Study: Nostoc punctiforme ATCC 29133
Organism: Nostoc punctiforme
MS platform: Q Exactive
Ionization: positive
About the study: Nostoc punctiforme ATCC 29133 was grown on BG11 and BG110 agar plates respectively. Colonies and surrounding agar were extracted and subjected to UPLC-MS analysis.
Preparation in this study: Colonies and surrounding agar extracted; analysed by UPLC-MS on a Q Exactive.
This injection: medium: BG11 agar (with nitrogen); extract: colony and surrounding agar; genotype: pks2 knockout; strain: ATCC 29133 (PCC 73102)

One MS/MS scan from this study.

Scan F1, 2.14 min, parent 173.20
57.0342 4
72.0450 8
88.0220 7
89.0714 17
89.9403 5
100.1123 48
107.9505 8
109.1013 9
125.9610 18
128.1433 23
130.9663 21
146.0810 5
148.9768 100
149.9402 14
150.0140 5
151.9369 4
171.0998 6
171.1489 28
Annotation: Fragments with one fitting formula: 128.1433 C8H18N+, 100.1123 C6H14N+.
